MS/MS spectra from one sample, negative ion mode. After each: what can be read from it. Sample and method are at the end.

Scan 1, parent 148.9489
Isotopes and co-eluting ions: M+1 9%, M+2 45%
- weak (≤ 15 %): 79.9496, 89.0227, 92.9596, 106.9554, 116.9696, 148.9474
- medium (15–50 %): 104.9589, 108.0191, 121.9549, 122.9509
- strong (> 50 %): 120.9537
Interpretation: Reads as inorganic or metal-containing ion. tR 3.2 min. Energy setting: 40.

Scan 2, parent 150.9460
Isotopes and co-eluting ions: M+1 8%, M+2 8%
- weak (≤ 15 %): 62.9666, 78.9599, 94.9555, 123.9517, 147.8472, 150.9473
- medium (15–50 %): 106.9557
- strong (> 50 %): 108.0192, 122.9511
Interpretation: Reads as inorganic or metal-containing ion. tR 3.2 min. Energy setting: 40.

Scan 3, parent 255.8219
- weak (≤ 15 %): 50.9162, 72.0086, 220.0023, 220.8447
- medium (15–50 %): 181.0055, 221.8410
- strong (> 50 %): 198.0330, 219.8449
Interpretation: Reads as inorganic or metal-containing ion. This scan alone may not settle the call. The spectrum may be mixed. tR 3.2 min. Energy setting: 40.

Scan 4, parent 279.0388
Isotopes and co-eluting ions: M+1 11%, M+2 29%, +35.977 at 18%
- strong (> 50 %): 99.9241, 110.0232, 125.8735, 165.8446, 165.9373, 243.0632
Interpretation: Reads as inorganic or metal-containing ion. tR 3.2 min. Energy setting: 40.

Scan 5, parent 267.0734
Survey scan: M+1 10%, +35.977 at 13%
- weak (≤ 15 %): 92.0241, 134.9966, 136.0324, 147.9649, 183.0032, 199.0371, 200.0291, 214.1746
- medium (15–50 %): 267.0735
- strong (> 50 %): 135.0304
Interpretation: Likely Inosine, O=c1nc[nH]c2c1ncn2C1OC(CO)C(O)C1O (C10H12N4O5, [M-H]-). Class: Purine nucleosides. tR 3.2 min. Energy setting: 40.
Possible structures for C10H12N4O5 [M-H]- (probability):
Inosine, O=c1nc[nH]c2c1ncn2C1OC(CO)C(O)C1O (74%)
Allopurinol riboside, OCC1OC(n2ncc3c(O)ncnc32)C(O)C1O (6%)
2-(hydroxymethyl)-5-(7H-purin-6-yloxy)oxolane-3,4-diol, OCC1OC(Oc2ncnc3nc[nH]c23)C(O)C1O (4%)
2-(hydroxymethyl)-5-(2-hydroxypurin-9-yl)oxolane-3,4-diol, O=c1nc2c(c[nH]1)ncn2C1OC(CO)C(O)C1O (3%)
something else (13%)

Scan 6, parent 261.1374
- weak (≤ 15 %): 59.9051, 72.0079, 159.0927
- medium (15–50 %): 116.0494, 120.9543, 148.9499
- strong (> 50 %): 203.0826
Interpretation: Reads as inorganic or metal-containing ion. This scan alone may not settle the call. The spectrum may be mixed. tR 3.2 min. Energy setting: 40.

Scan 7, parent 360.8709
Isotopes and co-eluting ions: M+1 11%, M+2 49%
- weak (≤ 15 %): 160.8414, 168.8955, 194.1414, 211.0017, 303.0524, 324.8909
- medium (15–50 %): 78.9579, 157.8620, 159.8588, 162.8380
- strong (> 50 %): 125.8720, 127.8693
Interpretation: Reads as inorganic or metal-containing ion. tR 3.3 min. Energy setting: 40.

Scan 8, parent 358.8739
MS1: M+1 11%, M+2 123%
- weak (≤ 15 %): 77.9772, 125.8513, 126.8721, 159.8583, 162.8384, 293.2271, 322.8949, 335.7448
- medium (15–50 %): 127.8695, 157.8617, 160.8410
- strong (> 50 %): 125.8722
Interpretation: Reads as inorganic or metal-containing ion. tR 3.3 min. Energy setting: 40.

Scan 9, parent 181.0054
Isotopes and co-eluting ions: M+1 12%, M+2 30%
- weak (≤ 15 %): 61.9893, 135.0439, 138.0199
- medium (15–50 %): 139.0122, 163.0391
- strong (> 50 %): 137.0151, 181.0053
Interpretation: Best ion formula, uncertain: C9H6ClO2-. Possibly formed in the source. tR 3.3 min. Energy setting: 40.

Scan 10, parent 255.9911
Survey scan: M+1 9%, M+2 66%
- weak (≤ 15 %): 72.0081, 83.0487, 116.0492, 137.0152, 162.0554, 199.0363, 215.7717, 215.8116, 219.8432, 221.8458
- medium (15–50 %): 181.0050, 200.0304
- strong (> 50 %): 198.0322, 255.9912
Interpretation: Best ion formula, uncertain: C9H9Cl2NNaO2-. Another ion of the same compound would help confirm this. tR 3.3 min. Energy setting: 40.

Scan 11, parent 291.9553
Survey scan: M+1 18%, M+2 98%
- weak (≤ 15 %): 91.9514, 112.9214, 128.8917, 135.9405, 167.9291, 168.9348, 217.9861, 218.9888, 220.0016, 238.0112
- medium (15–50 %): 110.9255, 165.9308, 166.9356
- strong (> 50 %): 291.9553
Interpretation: Reads as inorganic or metal-containing ion. tR 3.3 min. Energy setting: 40.

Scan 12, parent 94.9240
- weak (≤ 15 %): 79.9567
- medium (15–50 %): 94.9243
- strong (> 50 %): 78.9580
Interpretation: Reads as inorganic or metal-containing ion. This scan alone may not settle the call. tR 3.3 min. Energy setting: 40.

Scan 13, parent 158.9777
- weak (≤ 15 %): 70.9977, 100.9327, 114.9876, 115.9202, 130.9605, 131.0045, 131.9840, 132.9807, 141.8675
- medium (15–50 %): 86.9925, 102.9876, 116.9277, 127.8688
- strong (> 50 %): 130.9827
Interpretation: Neutral losses: CO to 130.9827, CO2 to 114.9876. tR 3.3 min. Energy setting: 40.

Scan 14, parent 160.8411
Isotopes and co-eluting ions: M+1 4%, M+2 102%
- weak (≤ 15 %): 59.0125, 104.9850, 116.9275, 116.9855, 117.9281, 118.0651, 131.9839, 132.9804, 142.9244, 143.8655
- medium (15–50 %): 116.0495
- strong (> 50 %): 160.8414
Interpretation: Reads as inorganic or metal-containing ion. tR 3.3 min. Energy setting: 40.

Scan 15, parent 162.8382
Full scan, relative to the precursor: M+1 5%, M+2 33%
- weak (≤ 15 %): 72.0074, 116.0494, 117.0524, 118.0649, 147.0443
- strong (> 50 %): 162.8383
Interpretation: Reads as inorganic or metal-containing ion. This scan alone may not settle the call. tR 3.3 min. Energy setting: 40.

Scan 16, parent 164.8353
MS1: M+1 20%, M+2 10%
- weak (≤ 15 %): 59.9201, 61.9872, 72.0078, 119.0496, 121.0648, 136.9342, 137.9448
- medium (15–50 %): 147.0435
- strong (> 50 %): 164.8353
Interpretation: Reads as inorganic or metal-containing ion. This scan alone may not settle the call. tR 3.3 min. Energy setting: 40.

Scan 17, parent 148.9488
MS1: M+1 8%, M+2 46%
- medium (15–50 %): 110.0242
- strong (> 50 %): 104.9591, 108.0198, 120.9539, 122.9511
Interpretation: Reads as inorganic or metal-containing ion. tR 3.3 min. Energy setting: 40.

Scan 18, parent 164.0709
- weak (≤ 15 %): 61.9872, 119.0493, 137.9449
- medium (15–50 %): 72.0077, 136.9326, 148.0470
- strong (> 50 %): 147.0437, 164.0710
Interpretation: Composition C9H10NO2-; not identified further. Class: Carboxylic acids and derivatives. This scan alone may not settle the call. The spectrum may be mixed. tR 3.3 min. Energy setting: 40.

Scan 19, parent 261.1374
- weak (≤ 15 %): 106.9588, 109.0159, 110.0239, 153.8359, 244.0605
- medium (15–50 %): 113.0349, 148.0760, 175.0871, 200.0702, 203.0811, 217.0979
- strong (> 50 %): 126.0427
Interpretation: Reads as inorganic or metal-containing ion. This scan alone may not settle the call. The spectrum may be mixed. tR 3.3 min. Energy setting: 40.

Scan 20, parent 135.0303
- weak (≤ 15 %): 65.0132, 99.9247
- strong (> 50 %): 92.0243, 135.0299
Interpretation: Composition C4H7O5-; not identified further. Possibly formed in the source. The spectrum may be mixed. tR 3.3 min. Energy setting: 40.

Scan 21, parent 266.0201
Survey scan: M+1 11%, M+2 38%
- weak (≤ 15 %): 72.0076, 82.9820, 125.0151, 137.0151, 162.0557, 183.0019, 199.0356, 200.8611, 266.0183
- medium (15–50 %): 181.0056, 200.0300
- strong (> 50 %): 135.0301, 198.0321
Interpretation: Tentatively 2-Chloro-phenylalanine, NC(Cc1ccccc1Cl)C(=O)O (C9H10ClNO2, [M-H+HCOONa]-). Class: Carboxylic acids and derivatives. Another ion of the same compound would help confirm this. tR 3.3 min. Energy setting: 40.

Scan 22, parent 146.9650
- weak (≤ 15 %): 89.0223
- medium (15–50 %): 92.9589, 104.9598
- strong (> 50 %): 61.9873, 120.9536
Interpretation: Reads as inorganic or metal-containing ion. tR 3.3 min. Energy setting: 40.

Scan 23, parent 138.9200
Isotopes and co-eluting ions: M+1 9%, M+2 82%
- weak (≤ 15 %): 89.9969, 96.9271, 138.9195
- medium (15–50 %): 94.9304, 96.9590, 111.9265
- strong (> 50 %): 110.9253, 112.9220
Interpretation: Reads as inorganic or metal-containing ion. tR 3.3 min. Energy setting: 40.

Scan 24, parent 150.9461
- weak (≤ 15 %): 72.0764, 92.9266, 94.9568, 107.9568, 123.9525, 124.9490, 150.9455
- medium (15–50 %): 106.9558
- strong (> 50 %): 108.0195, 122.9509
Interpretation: Reads as inorganic or metal-containing ion. The spectrum may be mixed. tR 3.3 min. Energy setting: 40.

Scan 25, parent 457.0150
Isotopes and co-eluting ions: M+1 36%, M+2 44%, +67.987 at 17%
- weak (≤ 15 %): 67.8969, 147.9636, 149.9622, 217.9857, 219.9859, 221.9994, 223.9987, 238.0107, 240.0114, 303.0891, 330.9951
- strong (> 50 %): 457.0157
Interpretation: Not annotated. tR 3.3 min. Energy setting: 40.

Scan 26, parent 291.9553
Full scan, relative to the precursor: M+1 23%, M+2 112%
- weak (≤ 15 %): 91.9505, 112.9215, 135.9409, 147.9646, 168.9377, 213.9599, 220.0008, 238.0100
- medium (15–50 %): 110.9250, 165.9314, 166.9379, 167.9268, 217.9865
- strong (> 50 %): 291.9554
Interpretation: Reads as inorganic or metal-containing ion. tR 3.3 min. Energy setting: 40.

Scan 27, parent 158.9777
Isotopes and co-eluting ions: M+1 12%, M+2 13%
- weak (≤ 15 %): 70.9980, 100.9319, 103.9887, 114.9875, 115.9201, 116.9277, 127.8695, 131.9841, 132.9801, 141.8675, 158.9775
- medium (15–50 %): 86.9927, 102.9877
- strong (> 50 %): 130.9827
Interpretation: Neutral losses: CO to 130.9827, CO2 to 114.9875. tR 3.3 min. Energy setting: 40.

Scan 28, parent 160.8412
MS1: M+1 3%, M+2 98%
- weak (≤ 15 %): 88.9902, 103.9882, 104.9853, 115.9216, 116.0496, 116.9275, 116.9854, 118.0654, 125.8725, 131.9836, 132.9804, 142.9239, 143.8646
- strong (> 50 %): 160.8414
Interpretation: Reads as inorganic or metal-containing ion. tR 3.3 min. Energy setting: 40.

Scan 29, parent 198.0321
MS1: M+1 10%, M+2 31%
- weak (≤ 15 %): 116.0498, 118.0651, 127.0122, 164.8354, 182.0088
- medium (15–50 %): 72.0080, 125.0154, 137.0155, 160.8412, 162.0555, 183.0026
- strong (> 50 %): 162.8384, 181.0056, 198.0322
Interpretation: Tentatively 2-Chloro-phenylalanine, NC(Cc1ccccc1Cl)C(=O)O (C9H10ClNO2, [M-H]-). Class: Carboxylic acids and derivatives. tR 3.3 min. Energy setting: 40.
Possible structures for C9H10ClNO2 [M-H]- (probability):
2-Chloro-phenylalanine, NC(Cc1ccccc1Cl)C(=O)O (68%)
Fenclonine, NC(Cc1ccc(Cl)cc1)C(=O)O (4%)
something else (28%)

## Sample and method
Sample origin: Homo sapiens
MS platform: Thermo Q Exactive HF-X Orbitrap
Preparation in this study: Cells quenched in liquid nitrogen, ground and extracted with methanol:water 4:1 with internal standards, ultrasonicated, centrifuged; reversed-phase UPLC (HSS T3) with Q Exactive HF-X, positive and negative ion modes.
Strain: SNU-668 Erastin-resistant
Method: negative ion mode
Material: gastric cancer cells
Genotype: ESRP1 knockdown (shRNA)
Sample metadata: sample source: siESRP1_5
Title: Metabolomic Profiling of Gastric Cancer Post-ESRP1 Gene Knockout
